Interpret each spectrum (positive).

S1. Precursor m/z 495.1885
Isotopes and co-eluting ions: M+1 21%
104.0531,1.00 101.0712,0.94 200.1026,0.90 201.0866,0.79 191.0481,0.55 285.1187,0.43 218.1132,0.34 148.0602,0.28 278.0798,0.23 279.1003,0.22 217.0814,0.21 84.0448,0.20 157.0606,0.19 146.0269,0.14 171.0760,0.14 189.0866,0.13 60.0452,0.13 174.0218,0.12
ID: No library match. No confident formula. Small ions: 171.0760 C7H11N2O3+, 157.0606 C6H9N2O3+, 101.0712 C4H9N2O+, 84.0448 C4H6NO+. Possible markers: 84.0448 (glutamate or glutamine fragment). Retention 595 s. Energy setting: 30.

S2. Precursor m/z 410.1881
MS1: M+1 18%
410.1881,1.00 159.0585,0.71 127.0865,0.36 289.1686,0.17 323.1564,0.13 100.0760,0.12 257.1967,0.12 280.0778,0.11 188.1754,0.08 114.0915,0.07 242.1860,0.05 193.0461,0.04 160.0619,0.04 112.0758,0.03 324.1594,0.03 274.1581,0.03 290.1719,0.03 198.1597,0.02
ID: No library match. No confident formula. Small ions: 127.0865 C6H11N2O+, 114.0915 C6H12NO+, 100.0760 C5H10NO+. Retention 596 s. Energy setting: 30.

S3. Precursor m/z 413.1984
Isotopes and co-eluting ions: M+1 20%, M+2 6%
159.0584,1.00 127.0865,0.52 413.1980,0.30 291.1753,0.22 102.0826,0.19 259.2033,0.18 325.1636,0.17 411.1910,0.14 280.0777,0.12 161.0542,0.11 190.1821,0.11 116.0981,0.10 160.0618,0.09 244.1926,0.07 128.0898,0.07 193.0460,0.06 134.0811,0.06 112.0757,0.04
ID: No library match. No confident formula. Small ions: 134.0811 C5H12NO3+, 127.0865 C6H11N2O+. Retention 597 s. Energy setting: 30.

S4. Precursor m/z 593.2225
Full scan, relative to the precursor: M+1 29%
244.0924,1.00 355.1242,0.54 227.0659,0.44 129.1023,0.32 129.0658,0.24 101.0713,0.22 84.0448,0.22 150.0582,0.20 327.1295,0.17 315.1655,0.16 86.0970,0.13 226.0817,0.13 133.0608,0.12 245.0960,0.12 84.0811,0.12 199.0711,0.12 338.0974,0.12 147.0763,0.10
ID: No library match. No confident formula. Small ions: 147.0763 C5H11N2O3+, 129.1023 C6H13N2O+, 129.0658 C5H9N2O2+, 101.0713 C4H9N2O+, 86.0970 C5H12N+, 84.0811 C5H10N+, 84.0448 C4H6NO+. Possible markers: 84.0448 (glutamate or glutamine fragment). Retention 597 s. Energy setting: 30.

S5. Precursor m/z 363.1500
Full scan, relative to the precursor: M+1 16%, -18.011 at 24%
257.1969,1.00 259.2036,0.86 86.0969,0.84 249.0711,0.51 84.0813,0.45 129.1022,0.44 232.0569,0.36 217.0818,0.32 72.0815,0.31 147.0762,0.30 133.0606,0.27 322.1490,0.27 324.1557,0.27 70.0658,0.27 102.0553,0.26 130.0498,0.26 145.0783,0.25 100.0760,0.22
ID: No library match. No confident formula. Small ions: 147.0762 C5H11N2O3+, 130.0498 C5H8NO3+, 129.1022 C6H13N2O+, 102.0553 C4H8NO2+, 100.0760 C5H10NO+, 86.0969 C5H12N+, 84.0813 C5H10N+, 72.0815 C4H10N+, 70.0658 C4H8N+. Possible markers: 86.0969 (leucine or isoleucine immonium), 84.0813 (lysine or pipecolate immonium), 70.0658 (proline immonium). Retention 598 s. Energy setting: 30.

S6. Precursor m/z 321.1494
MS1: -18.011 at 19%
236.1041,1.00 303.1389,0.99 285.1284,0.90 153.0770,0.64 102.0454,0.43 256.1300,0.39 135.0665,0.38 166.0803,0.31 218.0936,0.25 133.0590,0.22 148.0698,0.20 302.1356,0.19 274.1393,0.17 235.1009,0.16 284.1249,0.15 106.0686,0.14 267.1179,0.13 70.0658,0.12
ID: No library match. No confident formula. Neutral losses: H2O to 303.1389, 2 H2O to 285.1284, 3 H2O to 267.1179. Small ions: 153.0770 C6H9N4O+, 135.0665 C6H7N4+, 70.0658 C4H8N+. Retention 598 s. Energy setting: 30.

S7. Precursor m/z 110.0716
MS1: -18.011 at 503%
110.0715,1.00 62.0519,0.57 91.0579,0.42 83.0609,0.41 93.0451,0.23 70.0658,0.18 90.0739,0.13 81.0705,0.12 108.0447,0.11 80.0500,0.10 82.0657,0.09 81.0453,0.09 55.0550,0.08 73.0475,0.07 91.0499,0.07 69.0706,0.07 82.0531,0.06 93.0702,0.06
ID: The ion is C5H8N3+. May be an in-source fragment. Retention 599 s. Energy setting: 30.

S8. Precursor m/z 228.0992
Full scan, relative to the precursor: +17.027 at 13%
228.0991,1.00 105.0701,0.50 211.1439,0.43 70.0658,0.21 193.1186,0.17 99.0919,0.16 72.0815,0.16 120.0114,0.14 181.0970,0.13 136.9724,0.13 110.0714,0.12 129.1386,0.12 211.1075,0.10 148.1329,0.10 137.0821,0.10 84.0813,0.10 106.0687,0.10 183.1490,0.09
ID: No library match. No confident formula. Neutral losses: HPO3 to 148.1329. Small ions: 148.1329 C7H18NO2+, 137.0821 C6H9N4+, 110.0714 C5H8N3+, 105.0701 C8H9+, 99.0919 C5H11N2+, 84.0813 C5H10N+, 72.0815 C4H10N+, 70.0658 C4H8N+. Possible markers: 110.0714 (histidine immonium), 84.0813 (lysine or pipecolate immonium), 70.0658 (proline immonium). Retention 599 s. Energy setting: 30.

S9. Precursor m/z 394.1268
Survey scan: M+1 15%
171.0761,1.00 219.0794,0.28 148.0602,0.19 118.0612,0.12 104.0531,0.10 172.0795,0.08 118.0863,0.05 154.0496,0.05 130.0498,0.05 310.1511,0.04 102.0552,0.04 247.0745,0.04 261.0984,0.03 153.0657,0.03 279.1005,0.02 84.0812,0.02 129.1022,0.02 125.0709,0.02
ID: Tentatively Asp-Met-Glu, CSCCC(NC(=O)C(N)CC(=O)O)C(=O)NC(CCC(=O)O)C(=O)O or a related isomer (C14H23N3O8S, [M+H]+). (p = 0.52). Retention 600 s. Energy setting: 30.
Ranked candidates for C14H23N3O8S [M+H]+: Asp-Met-Glu, CSCCC(NC(=O)C(N)CC(=O)O)C(=O)NC(CCC(=O)O)C(=O)O: 0.41 | something else: 0.59
Assigned peaks: 102.0552: C4H8NO2+ | 104.0531: C4H10NS+ | 118.0612: C3H8N3O2+ | 118.0863: C5H12NO2+ | 130.0498: C5H8NO3+ | 148.0602: C5H10NO4+ | 154.0496: C7H8NO3+ | 171.0761: C7H11N2O3+ | 219.0794: C8H15N2O3S+

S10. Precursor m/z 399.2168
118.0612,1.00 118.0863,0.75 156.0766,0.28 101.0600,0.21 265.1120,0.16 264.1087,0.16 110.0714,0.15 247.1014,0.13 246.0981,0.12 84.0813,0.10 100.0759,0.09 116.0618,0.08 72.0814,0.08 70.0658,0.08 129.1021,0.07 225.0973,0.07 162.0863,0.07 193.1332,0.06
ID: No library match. No confident formula. Small ions: 156.0766 C6H10N3O2+, 129.1021 C6H13N2O+, 118.0863 C5H12NO2+, 110.0714 C5H8N3+, 101.0600 C5H9O2+, 100.0759 C5H10NO+, 84.0813 C5H10N+, 72.0814 C4H10N+, 70.0658 C4H8N+. The spectrum may be mixed. Retention 601 s. Energy setting: 30.

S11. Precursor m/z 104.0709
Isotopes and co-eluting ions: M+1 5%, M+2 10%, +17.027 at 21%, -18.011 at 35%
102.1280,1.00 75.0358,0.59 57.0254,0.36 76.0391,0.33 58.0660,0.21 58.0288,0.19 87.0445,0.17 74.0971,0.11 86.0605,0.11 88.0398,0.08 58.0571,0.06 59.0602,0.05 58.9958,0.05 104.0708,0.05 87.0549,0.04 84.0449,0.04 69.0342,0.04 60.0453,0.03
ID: The ion is C4H10NO2+. Some main peaks are unassigned, so the spectrum may be mixed. Retention 602 s. Energy setting: 30.

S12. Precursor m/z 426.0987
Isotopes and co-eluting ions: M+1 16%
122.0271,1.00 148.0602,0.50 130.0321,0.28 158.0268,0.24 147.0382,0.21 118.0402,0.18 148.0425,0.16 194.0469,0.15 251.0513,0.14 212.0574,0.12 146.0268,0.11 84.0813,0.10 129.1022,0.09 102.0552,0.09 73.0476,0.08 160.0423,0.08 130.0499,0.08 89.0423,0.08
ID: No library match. No confident formula. Small ions: 130.0499 C5H8NO3+, 129.1022 C6H13N2O+, 118.0402 C6H4N3+, 102.0552 C4H8NO2+, 84.0813 C5H10N+. Retention 602 s. Energy setting: 30.

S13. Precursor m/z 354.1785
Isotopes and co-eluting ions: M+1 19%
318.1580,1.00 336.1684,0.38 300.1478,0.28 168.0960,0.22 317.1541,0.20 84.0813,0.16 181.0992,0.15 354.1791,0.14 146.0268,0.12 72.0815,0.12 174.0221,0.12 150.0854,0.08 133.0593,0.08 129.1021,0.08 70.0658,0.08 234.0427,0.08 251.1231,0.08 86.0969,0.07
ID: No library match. No confident formula. Neutral losses: H2O to 336.1684, 2 H2O to 318.1580, 3 H2O to 300.1478. Small ions: 129.1021 C6H13N2O+, 86.0969 C5H12N+, 84.0813 C5H10N+, 72.0815 C4H10N+, 70.0658 C4H8N+. Possible markers: 84.0813 (lysine or pipecolate immonium). Retention 602 s. Energy setting: 30.

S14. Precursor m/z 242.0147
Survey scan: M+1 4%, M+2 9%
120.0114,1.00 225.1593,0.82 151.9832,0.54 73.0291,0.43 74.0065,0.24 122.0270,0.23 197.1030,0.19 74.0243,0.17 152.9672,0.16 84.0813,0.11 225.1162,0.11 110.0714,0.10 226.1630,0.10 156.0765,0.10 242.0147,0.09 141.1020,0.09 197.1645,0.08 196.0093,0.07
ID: Tentatively 3-Mercaptolactate-cysteine disulfide, NC(CSSCC(O)C(=O)O)C(=O)O or a related isomer (C6H11NO5S2, [M+H]+). Likely class: Carboxylic acids and derivatives. (p = 0.51). Retention 604 s. Energy setting: 30.
Ranked candidates for C6H11NO5S2 [M+H]+: 3-Mercaptolactate-cysteine disulfide, NC(CSSCC(O)C(=O)O)C(=O)O: 0.35 | something else: 0.65
Assigned peaks: 73.0291: C3H5O2+ | 74.0065: C2H4NS+ | 74.0243: C2H4NO2+ | 84.0813: C5H10N+ | 120.0114: C3H6NO2S+ | 122.0270: C3H8NO2S+ | 151.9832: C3H6NO2S2+ loss of C3H6O3 | 152.9672: C3H5O3S2+ loss of C3H7NO2 | 196.0093: C5H10NO3S2+ loss of CH2O2 | 242.0147: precursor

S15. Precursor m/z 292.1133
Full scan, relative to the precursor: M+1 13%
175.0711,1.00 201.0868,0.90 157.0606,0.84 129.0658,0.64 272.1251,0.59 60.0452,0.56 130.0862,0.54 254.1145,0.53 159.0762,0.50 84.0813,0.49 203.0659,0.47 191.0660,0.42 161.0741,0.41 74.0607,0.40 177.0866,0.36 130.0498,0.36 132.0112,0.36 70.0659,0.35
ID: C10H18N3O7+; most likely C10H17N3O7 as [M+H]+. No structure assigned. This scan alone may not settle the call. (p = 0.90). Retention 605 s. Energy setting: 30.
Ranked candidates for C10H17N3O7 [M+H]+: Asp-Gly-Thr, CC(O)C(NC(=O)CNC(=O)C(N)CC(=O)O)C(=O)O: 0.10 | something else: 0.90
Assigned peaks: 60.0452: C2H6NO+ | 70.0659: C4H8N+ | 74.0607: C3H8NO+ | 84.0813: C5H10N+ | 129.0658: C5H9N2O2+ | 130.0498: C5H8NO3+ | 130.0862: C6H12NO2+ | 157.0606: C6H9N2O3+ | 159.0762: C6H11N2O3+ | 175.0711: C6H11N2O4+ | 177.0866: C6H13N2O4+ | 191.0660: C6H11N2O5+ | 201.0868: C8H13N2O4+ loss of C2H5NO3 | 203.0659: C7H11N2O5+ loss of C3H7NO2

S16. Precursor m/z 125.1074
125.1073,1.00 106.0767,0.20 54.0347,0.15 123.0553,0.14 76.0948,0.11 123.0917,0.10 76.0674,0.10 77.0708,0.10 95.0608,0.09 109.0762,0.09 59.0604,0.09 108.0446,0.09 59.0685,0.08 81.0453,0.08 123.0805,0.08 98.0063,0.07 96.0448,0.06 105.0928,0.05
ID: Tentative composition C7H13N2+. May be an in-source fragment. Retention 605 s. Energy setting: 30.

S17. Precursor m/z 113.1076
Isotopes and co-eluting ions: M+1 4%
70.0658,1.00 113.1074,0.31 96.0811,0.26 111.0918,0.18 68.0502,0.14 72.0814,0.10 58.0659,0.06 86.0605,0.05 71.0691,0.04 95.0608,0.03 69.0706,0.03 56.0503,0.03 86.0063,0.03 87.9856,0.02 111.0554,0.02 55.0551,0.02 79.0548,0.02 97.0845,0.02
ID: C6H13N2+; most likely C6H12N2 as [M+H]+. No structure assigned. (p = 0.86). Retention 606 s. Energy setting: 30.
Assigned peaks: 58.0659: C3H8N+ loss of C3H5N | 68.0502: C4H6N+ loss of C2H7N | 70.0658: C4H8N+ loss of C2H5N | 72.0814: C4H10N+ loss of C2H3N | 96.0811: C6H10N+ loss of NH3 | 113.1074: precursor

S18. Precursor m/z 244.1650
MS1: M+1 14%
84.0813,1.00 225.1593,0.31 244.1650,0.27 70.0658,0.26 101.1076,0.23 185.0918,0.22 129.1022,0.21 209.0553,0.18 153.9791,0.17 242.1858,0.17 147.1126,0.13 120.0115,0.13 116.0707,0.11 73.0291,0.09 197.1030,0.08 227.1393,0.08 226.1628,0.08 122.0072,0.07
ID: [M+H]+ of C11H21N3O3; probably Lysylproline, NCCCCC(N)C(=O)N1CCCC1C(=O)O or a near isomer. Likely class: Carboxylic acids and derivatives. (p = 0.76). Retention 607 s. Energy setting: 30.
Ranked candidates for C11H21N3O3 [M+H]+: Lysylproline, NCCCCC(N)C(=O)N1CCCC1C(=O)O: 0.30 | something else: 0.70
Assigned peaks: 70.0658: C4H8N+ | 73.0291: C3H5O2+ | 84.0813: C5H10N+ | 101.1076: C5H13N2+ | 116.0707: C5H10NO2+ | 129.1022: C6H13N2O+ | 147.1126: C6H15N2O2+ loss of C5H7NO | 185.0918: C8H13N2O3+ loss of C3H9N | 227.1393: C11H19N2O3+ loss of NH3 | 244.1650: precursor

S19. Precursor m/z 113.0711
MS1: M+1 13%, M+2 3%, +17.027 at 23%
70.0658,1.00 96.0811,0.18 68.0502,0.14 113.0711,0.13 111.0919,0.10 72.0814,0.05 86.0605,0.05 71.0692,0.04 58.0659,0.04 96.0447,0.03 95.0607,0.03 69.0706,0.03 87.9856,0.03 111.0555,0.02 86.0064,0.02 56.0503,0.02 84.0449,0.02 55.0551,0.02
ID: C5H9N2O+; most likely C5H8N2O as [M+H]+. No structure assigned. (p = 0.74). Retention 609 s. Energy setting: 30.
Assigned peaks: 68.0502: C4H6N+ loss of CH3NO | 70.0658: C4H8N+ loss of HNCO | 86.0605: C4H8NO+ loss of HCN | 113.0711: precursor

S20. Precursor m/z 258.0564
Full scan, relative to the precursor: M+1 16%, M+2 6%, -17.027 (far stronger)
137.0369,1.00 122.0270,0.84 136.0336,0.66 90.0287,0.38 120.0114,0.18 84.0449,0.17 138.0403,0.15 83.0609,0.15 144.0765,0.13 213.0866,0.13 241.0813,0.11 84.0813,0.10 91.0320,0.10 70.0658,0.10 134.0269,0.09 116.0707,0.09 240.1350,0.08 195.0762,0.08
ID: The ion is C6H16N3O4S2+. Another ion of the same compound would help confirm this. Retention 609 s. Energy setting: 30.

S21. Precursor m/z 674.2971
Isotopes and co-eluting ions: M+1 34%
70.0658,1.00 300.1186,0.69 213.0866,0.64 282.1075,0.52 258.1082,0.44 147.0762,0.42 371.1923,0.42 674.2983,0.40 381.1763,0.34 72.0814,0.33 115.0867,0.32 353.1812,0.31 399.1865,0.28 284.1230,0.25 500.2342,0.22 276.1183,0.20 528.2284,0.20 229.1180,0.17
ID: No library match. No confident formula. Small ions: 147.0762 C5H11N2O3+, 115.0867 C5H11N2O+, 72.0814 C4H10N+, 70.0658 C4H8N+. Possible markers: 70.0658 (proline immonium). Retention 610 s. Energy setting: 30.

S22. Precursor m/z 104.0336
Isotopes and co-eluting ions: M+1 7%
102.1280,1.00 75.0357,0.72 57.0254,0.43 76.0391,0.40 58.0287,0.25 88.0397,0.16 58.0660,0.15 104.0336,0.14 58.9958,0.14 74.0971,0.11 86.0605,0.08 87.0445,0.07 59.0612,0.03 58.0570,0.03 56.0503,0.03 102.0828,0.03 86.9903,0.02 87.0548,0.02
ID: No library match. No confident formula. Neutral losses: CO to 76.0391, CH2O2 to 58.0287. Small ions: 88.0397 C3H6NO2+, 76.0391 C2H6NO2+, 58.0287 C2H4NO+. Retention 611 s. Energy setting: 30.

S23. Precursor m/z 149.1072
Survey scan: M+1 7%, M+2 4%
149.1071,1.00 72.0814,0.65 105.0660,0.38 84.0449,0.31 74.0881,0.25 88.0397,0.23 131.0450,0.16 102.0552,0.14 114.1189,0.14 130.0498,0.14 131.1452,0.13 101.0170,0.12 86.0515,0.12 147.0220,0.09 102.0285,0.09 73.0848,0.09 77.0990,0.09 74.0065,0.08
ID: Tentative composition C9H13N2+. Retention 612 s. Energy setting: 30.

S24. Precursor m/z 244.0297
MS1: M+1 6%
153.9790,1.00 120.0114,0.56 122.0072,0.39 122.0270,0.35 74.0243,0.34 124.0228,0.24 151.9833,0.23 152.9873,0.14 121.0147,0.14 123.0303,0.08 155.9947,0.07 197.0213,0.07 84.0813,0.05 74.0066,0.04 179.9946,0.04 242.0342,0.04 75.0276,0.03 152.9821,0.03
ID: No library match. No confident formula. Small ions: 74.0243 C2H4NO2+. Retention 613 s. Energy setting: 30.

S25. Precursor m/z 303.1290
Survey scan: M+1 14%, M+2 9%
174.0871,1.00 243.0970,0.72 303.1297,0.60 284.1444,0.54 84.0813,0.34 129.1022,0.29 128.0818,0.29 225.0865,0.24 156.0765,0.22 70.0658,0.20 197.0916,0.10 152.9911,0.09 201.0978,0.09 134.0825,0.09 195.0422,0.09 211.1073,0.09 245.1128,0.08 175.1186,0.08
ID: Tentative composition C11H19N4O6+. Another ion of the same compound would help confirm this. (p = 0.72). Retention 613 s. Energy setting: 30.
Assigned peaks: 70.0658: C4H8N+ | 84.0813: C5H10N+ | 128.0818: C5H10N3O+ | 129.1022: C6H13N2O+ | 156.0765: C6H10N3O2+ | 174.0871: C6H12N3O3+ | 175.1186: C6H15N4O2+ | 197.0916: C9H13N2O3+ | 201.0978: C7H13N4O3+ | 211.1073: C10H15N2O3+ loss of CH4N2O3 | 225.0865: C10H13N2O4+ loss of CH6N2O2 | 243.0970: C10H15N2O5+ loss of CH4N2O | 245.1128: C10H17N2O5+ loss of CH2N2O | 303.1297: precursor

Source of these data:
Organism: Mus musculus gut microbiota
Acquired on: Thermo Q Exactive Orbitrap
Study design: Fecal microbiota from mice were cultured anaerobically with 13C-labelled inulin or 13C-cellulose to trace fiber-derived metabolites. The design pairs each mouse sample across the two fibers, and the culture medium was analysed by stable isotope-resolved metabolomics.
Time: 24 h
Method: HILIC positive mode
Material: culture medium of fecal microbiota
Treatment: 13C-inulin
Dose: 4 g/L
Project: Analysis of metabolites in gut microbioal culture media and microbial cells
